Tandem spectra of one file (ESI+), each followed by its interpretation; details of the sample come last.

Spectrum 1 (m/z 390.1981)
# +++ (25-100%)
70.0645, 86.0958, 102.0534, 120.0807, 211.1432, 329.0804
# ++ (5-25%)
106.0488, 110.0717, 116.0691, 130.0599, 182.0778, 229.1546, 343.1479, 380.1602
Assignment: Fragments with one fitting formula: 120.0807 C8H10N+, 106.0488 C3H8NO3+, 86.0958 C5H12N+, 70.0645 C4H8N+. Often a marker: 120.0807 (phenylalanine immonium), 86.0958 (leucine or isoleucine immonium), 70.0645 (proline immonium); isomers are possible. Retention time: 2.4 min.

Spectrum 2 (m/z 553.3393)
# +++ (25-100%)
229.1542 [C11H21N2O3+], 326.2075 [C16H28N3O4+]
# ++ (5-25%)
70.0653 [C4H8N+], 86.0959 [C5H12N+], 110.0714 [C5H8N3+], 155.1187 [C8H15N2O+], 200.1401 [C9H18N3O2+], 211.1434 [C11H19N2O2+], 327.2124, 553.3346 [precursor]
# + (0-5%)
126.0545 [C6H8NO2+], 183.1132 [C9H15N2O2+], 325.1851 [C15H25N4O4+], 472.2029
Assignment: Tentatively CCC(C)C(NC(=O)C(N)CC(N)=O)C(=O)N1CCCC1C(=O)N1CCCC1C(=O)NC(CC(C)C)C(=O)O or a related isomer (C26H44N6O7, [M+H]+). Retention time: 2.4 min.
Ranked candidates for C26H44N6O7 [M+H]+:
  CCC(C)C(NC(=O)C(N)CC(N)=O)C(=O)N1CCCC1C(=O)N1CCCC1C(=O)NC(CC(C)C)C(=O)O, p=0.30
  CCC(C)C(NC(=O)C1CCCN1C(=O)C1CCCN1C(=O)C(NC(=O)C(N)CC(N)=O)C(C)CC)C(=O)O (in silico), p=0.10
  none of these, p=0.60

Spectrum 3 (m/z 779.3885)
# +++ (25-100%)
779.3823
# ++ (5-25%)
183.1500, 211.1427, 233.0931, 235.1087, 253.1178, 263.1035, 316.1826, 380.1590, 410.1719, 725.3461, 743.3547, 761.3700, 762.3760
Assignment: Losses from the precursor: H2O to 761.3700, 3 H2O to 725.3461. Retention time: 2.4 min.

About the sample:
Mass spectrometer: Xevo G2 Q-Tof
This injection: run type: medium control
Dataset: Stachybotrys at
Accession: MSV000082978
